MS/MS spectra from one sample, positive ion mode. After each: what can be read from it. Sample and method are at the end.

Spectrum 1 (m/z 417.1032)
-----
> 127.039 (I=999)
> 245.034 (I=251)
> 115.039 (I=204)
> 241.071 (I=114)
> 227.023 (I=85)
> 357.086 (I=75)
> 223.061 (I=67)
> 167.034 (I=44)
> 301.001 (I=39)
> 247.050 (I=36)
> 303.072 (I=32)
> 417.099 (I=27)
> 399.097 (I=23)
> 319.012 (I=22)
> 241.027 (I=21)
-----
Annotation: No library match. No formula scored well. Losses from the precursor: C6H8O6 to 241.071. Small ions: 127.039 C6H7O3+, 115.039 C5H7O3+. Collision energy 25.

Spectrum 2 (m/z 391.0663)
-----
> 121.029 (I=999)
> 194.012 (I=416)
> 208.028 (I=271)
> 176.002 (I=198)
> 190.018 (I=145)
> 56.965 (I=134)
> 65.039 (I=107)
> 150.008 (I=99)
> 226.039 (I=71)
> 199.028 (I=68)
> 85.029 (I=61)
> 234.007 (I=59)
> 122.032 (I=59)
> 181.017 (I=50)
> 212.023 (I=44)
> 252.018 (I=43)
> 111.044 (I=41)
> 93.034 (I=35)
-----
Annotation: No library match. No formula scored well. Small ions: 85.029 C4H5O2+, 65.039 C5H5+. Collision energy 80.

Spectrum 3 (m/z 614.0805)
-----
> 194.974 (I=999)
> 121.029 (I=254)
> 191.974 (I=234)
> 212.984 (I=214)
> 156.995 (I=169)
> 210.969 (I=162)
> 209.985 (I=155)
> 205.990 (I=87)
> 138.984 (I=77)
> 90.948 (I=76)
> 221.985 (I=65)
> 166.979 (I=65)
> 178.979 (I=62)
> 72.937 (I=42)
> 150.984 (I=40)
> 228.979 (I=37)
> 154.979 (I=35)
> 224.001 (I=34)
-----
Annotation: Likely inorganic or metal-containing ion. Estimated probability 0.80. Collision energy 80.

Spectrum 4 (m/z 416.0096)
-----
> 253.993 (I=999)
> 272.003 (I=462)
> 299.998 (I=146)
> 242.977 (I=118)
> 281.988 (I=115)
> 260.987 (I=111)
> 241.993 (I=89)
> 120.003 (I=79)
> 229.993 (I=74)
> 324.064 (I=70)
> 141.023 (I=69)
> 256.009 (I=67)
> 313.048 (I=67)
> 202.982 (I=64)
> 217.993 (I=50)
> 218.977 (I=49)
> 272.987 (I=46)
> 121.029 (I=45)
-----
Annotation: Likely metal adduct ion. Estimated probability 0.51. Collision energy 50.

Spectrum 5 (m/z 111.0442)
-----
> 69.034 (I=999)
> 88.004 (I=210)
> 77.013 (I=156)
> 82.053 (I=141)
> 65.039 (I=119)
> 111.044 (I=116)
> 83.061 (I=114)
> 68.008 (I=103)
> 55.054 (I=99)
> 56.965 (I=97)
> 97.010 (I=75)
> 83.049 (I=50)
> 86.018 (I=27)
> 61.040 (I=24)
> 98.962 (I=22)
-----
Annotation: Likely formula C6H6O2 ([M+H]+, ion C6H7O2+). Estimated probability 0.78. Collision energy 30.
Chance of each structure for C6H6O2 [M+H]+: 2-Acetylfuran, CC(=O)c1ccco1 0.18; 2-oxabicyclo[2.2.1]hept-5-en-3-one, O=C1OC2C=CC1C2 0.12; Resorcinol, Oc1cccc(O)c1 0.06; 1-(furan-3-yl)ethanone, CC(=O)c1ccoc1 0.06; not listed 0.58
Peaks: m/z 55.054 C4H7+ (loss of C2O2); m/z 65.039 C5H5+ (loss of CH2O2); m/z 69.034 C4H5O+ (loss of C2H2O); m/z 83.049 C5H7O+ (loss of CO); m/z 111.044 precursor

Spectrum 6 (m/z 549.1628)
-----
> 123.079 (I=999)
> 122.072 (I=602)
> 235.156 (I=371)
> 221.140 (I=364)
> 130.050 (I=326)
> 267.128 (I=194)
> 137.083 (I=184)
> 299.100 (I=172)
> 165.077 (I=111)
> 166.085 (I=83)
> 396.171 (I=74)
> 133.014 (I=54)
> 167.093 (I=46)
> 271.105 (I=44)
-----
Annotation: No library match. Formula candidates: C28H29N4O4S2+ (score 0.21, explains 100%). Small ions: 137.083 C6H9N4+, 130.050 C5H8NO3+, 122.072 C6H8N3+. Collision energy 40.

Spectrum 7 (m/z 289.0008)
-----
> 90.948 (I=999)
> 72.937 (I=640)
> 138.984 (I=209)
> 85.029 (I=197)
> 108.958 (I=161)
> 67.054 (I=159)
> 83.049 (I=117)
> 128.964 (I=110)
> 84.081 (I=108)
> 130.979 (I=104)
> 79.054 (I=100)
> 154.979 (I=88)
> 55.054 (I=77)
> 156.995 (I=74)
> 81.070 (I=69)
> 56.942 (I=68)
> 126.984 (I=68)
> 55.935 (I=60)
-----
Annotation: Likely iron adduct ion: FeC9H13O7+. This scan alone may not settle the call. Estimated probability 0.73. Collision energy 80.

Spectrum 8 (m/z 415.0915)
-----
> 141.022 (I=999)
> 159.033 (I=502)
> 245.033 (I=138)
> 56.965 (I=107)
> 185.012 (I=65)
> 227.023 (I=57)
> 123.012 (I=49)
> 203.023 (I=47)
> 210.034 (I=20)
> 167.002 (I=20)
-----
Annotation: Likely metal adduct ion. This scan alone may not settle the call. Estimated probability 0.72. Collision energy 60.

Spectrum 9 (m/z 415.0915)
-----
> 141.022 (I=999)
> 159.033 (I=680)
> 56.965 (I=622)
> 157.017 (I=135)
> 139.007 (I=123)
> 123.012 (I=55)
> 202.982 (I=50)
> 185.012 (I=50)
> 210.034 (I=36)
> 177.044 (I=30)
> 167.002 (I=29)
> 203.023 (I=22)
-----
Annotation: Likely metal adduct ion. This scan alone may not settle the call. Estimated probability 0.72. Collision energy 80.

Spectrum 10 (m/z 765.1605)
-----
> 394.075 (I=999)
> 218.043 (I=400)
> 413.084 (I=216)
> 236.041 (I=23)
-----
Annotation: Likely formula C15H17NO10 ([2M+Na]+, ion C30H34N2NaO20+). Another ion of the same compound would help confirm this. Estimated probability 0.84. Collision energy 20.
Peaks: m/z 218.043 C9H9NNaO4+; m/z 394.075 C15H17NNaO10+; m/z 413.084 C16H17N2O11+

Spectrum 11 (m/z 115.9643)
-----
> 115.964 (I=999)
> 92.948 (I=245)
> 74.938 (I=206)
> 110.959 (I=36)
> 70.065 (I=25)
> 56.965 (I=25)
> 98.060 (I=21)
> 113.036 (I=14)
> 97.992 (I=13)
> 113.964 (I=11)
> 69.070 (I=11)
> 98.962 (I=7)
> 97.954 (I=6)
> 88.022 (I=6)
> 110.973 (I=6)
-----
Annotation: Likely inorganic or metal-containing ion. Estimated probability 0.80. Collision energy 10.

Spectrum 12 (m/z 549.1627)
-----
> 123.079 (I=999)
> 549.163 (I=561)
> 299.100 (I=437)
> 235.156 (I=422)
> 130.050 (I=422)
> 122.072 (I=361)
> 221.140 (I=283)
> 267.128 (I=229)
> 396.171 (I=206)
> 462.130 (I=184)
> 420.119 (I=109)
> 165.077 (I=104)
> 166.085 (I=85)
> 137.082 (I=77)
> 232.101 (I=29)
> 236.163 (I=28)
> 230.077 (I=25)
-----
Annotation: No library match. No formula scored well. Losses from the precursor: C5H7NO3 to 420.119. Small ions: 137.082 C6H9N4+, 130.050 C5H8NO3+, 122.072 C6H8N3+. Collision energy 30.

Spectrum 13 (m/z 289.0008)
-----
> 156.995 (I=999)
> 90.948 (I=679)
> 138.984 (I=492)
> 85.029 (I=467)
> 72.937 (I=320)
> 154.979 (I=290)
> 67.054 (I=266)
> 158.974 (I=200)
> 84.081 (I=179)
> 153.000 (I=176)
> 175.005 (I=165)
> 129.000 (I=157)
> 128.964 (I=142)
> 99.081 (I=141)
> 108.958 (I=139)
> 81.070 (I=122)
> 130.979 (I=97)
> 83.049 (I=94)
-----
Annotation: Likely iron adduct ion: FeC9H13O7+. Estimated probability 0.74. Collision energy 60.

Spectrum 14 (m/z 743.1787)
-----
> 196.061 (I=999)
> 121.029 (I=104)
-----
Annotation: Likely formula C15H17NO10 ([2M+H]+, ion C30H35N2O20+). Another ion of the same compound would help confirm this. Estimated probability 0.88. Collision energy 20.
Peaks: m/z 121.029 C7H5O2+; m/z 196.061 C9H10NO4+

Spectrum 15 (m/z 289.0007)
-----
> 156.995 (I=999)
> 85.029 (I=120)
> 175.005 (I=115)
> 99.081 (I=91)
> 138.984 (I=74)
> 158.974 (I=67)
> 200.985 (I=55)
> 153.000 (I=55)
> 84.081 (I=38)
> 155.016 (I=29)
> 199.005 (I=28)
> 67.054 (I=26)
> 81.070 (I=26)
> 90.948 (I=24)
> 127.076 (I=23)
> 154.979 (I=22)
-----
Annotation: Likely iron adduct ion: FeC9H13O7+. Estimated probability 0.74. Collision energy 40.

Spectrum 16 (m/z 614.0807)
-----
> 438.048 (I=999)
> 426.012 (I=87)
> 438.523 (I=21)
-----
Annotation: Likely inorganic or metal-containing ion. This scan alone may not settle the call. Estimated probability 0.78. Collision energy 10.

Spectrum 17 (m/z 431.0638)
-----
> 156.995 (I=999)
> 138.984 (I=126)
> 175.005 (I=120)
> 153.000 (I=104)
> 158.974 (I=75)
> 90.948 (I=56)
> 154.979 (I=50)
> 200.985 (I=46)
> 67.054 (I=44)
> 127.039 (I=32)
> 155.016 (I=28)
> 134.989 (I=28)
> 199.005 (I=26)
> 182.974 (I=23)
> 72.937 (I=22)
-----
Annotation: Likely iron adduct ion: FeC16H23O10+. Estimated probability 0.50. Collision energy 60.

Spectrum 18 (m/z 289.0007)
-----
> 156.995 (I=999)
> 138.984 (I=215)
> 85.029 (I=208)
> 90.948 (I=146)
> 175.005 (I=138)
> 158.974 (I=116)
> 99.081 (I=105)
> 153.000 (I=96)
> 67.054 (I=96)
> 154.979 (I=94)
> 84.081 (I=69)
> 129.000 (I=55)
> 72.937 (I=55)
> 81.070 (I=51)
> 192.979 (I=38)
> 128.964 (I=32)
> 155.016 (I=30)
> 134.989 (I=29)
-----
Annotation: Likely iron adduct ion: FeC9H13O7+. Estimated probability 0.74. Collision energy 50.

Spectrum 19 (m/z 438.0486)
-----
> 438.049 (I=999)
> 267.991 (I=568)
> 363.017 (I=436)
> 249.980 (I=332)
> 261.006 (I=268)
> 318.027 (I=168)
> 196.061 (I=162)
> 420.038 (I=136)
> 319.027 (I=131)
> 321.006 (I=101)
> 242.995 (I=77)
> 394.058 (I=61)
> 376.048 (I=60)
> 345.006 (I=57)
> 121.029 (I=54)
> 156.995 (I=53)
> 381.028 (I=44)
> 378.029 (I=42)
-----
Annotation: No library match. Formula candidates: C16H19NNaO8P2+ (score 0.31, explains 100%). Losses from the precursor: H2O to 420.038, CO2 to 394.058, C2H5NO2 to 363.017. Collision energy 20.

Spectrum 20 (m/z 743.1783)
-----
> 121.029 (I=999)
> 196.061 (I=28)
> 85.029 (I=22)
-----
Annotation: Likely formula C15H17NO10 ([2M+H]+, ion C30H35N2O20+). Another ion of the same compound would help confirm this. Estimated probability 0.84. Collision energy 50.
Peaks: m/z 121.029 C7H5O2+

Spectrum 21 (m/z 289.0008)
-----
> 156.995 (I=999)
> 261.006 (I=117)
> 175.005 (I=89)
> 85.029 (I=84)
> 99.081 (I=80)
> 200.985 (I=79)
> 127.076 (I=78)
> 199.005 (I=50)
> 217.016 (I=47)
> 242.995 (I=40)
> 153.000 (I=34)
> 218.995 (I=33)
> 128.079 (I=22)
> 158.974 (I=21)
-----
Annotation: Likely iron adduct ion: FeC9H13O7+. Estimated probability 0.74. Collision energy 30.

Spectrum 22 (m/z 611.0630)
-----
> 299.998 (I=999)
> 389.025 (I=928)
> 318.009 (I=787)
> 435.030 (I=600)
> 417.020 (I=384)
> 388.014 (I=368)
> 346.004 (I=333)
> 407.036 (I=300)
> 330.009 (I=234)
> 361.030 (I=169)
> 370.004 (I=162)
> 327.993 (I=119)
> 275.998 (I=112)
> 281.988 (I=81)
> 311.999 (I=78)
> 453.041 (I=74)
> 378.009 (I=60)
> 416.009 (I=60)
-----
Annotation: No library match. Formula candidates: C23H19N2O18+ (score 0.17, explains 98%). Losses from the precursor: C6H8O6 to 435.030. Collision energy 30.

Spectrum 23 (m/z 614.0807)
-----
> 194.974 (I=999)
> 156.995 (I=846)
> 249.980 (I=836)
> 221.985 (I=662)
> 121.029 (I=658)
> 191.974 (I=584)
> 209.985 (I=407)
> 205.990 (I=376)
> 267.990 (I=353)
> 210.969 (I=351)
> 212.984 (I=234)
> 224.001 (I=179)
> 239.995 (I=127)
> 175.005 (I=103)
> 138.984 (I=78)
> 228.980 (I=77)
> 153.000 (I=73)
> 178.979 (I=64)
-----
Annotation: Likely inorganic or metal-containing ion. Estimated probability 0.80. Collision energy 60.

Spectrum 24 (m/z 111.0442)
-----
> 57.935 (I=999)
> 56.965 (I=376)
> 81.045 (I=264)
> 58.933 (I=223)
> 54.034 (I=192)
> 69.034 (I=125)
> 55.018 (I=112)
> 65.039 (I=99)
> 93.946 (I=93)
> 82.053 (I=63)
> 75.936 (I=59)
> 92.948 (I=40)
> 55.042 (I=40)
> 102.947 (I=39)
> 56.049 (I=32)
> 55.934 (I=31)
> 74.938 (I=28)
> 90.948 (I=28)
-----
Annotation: Likely formula C6H6O2 ([M+H]+, ion C6H7O2+). Some main peaks are unassigned, so the spectrum may be mixed. Collision energy 80.

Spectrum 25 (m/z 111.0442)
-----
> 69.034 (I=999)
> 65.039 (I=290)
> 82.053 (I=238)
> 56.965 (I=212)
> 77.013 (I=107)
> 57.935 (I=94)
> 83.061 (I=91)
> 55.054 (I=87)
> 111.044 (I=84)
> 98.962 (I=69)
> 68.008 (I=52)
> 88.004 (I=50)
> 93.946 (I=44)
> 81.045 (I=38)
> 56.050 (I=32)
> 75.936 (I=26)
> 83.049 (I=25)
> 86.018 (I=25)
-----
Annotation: Likely formula C6H6O2 ([M+H]+, ion C6H7O2+). Estimated probability 0.75. Collision energy 40.
Chance of each structure for C6H6O2 [M+H]+: 2-Acetylfuran, CC(=O)c1ccco1 0.18; 2-oxabicyclo[2.2.1]hept-5-en-3-one, O=C1OC2C=CC1C2 0.12; Resorcinol, Oc1cccc(O)c1 0.06; 1-(furan-3-yl)ethanone, CC(=O)c1ccoc1 0.06; not listed 0.58
Peaks: m/z 55.054 C4H7+ (loss of C2O2); m/z 65.039 C5H5+ (loss of CH2O2); m/z 69.034 C4H5O+ (loss of C2H2O); m/z 111.044 precursor

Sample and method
Source given for the study: Homo sapiens
Data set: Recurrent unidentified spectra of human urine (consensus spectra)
